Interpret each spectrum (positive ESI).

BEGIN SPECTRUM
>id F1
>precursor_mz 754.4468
754.448 15 "precursor"
492.316 6
396.268 4
395.263 13
367.271 4
361.193 19
360.191 100
344.179 6
326.207 5
297.198 7
296.195 37
264.142 9
263.139 30 "C14H19N2O3+"
261.121 6
245.129 4 "C14H17N2O2+"
244.129 7
229.154 17 "C11H21N2O3+"
215.138 4 "C10H19N2O3+"
211.143 5 "C11H19N2O2+"
197.129 26 "C10H17N2O2+"
183.149 6 "C10H19N2O+"
169.134 11 "C9H17N2O+"
END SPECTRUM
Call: Likely formula C39H59N7O8 ([M+H]+, ion C39H60N7O8+). Likely class: Polypeptides. Observed at 241 s.
Possible structures for C39H59N7O8 [M+H]+ (probability): CC(C)C(N)C(=O)N1CCCC1C(=O)NC(C(=O)NC(C(=O)N1CCCC1C(=O)N1CCCC1C(=O)NC(Cc1ccccc1)C(=O)O)C(C)C)C(C)C (in silico) 12%; something else 88%

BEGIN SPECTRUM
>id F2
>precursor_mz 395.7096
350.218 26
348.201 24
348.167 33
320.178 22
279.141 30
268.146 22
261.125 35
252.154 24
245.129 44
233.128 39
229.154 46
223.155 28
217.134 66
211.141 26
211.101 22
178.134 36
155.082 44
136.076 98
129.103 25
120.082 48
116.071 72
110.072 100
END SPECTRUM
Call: Low-mass fragments fit 116.071 C5H10NO2+. Formula: undetermined. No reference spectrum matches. Observed at 242 s.

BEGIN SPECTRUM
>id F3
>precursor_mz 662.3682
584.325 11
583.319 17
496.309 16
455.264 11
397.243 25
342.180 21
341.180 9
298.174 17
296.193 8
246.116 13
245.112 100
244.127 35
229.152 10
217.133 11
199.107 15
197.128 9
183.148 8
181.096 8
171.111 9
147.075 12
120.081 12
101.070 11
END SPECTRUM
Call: Mass differences fit C6H6 to 584.325. Low-mass fragments fit 147.075 C5H11N2O3+, 101.070 C4H9N2O+. Formula: undetermined. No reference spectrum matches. Observed at 254 s.

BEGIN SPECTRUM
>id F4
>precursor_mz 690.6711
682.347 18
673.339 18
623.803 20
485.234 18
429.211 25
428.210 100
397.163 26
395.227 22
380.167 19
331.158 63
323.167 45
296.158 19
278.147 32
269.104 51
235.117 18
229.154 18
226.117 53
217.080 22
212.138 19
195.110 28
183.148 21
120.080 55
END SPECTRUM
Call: Formula: undetermined. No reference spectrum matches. Observed at 254 s.

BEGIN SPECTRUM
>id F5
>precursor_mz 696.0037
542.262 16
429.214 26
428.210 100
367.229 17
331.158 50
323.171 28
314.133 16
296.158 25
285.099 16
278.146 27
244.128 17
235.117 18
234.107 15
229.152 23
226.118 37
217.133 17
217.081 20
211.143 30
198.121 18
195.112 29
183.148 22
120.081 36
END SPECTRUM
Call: Formula: undetermined. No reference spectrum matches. Observed at 254 s.

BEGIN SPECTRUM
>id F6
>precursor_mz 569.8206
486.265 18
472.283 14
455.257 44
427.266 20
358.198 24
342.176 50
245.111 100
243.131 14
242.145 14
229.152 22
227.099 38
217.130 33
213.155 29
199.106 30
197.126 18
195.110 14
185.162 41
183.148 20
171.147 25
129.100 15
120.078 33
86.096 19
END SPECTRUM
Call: Low-mass fragments fit 86.096 C5H12N+. Possible markers: 86.096 (leucine or isoleucine immonium). Formula: undetermined. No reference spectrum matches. Observed at 256 s.

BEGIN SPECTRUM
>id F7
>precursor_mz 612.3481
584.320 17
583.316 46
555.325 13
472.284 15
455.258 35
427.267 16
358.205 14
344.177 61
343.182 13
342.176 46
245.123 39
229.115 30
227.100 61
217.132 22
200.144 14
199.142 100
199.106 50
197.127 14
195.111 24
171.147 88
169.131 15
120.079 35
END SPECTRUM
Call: Formula: undetermined. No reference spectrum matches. Observed at 259 s.

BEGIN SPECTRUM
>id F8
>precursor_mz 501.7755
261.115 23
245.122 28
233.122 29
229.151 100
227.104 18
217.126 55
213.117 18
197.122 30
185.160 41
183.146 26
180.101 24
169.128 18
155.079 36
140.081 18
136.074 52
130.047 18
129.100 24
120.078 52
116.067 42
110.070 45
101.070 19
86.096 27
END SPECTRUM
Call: Low-mass fragments fit 101.070 C4H9N2O+, 86.096 C5H12N+. Possible markers: 86.096 (leucine or isoleucine immonium). Formula: undetermined. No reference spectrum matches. Observed at 261 s.

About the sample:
Source given for the study: environmental samples
Acquired on: maXis
Preparation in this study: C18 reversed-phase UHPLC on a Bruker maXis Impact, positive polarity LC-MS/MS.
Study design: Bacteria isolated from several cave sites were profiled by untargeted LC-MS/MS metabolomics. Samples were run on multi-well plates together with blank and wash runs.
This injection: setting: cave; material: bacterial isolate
Data set: Cave Bacteria Metabolic Profiling
Accession: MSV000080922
